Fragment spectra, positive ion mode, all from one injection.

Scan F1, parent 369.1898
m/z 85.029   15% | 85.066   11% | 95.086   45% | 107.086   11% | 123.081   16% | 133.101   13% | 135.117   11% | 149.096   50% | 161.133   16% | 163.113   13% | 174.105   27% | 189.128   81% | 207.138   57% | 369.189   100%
Low-mass fragments fit 161.133 C12H17+, 149.096 C10H13O+, 133.101 C10H13+, 95.086 C7H11+, 85.029 C4H5O2+. Ranked ion formulas (unconfirmed): C13H30N4O6P+ (86% of fragment height). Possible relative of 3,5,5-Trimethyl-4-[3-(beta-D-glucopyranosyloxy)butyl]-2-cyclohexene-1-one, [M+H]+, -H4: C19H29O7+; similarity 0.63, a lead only. Eluted at 2.3 min.

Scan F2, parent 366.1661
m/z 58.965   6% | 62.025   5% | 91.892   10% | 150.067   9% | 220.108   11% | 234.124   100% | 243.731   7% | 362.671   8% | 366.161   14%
Neutral losses: C5H8O4 to 234.124, C6H10O4 to 220.108. Ranked ion formulas (unconfirmed): C17H24N3O6+ (44% of fragment height). Eluted at 2.5 min.

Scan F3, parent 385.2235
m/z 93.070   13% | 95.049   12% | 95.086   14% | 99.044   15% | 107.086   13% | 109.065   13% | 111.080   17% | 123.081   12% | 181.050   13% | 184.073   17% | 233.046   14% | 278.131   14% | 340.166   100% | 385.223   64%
Neutral losses: C2H7N to 340.166. Low-mass fragments fit 111.080 C7H11O+, 107.086 C8H11+, 99.044 C5H7O2+, 95.086 C7H11+, 93.070 C7H9+. Ranked ion formulas (unconfirmed): C21H29N4O3+ (76% of fragment height). Eluted at 3.2 min.

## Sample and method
Sample origin: Homo sapiens
Instrument: Q Exactive
Material: skin swab
Dataset: Pharm vs Control Skin study
Tags: Skin, Metabolomics, Drugs
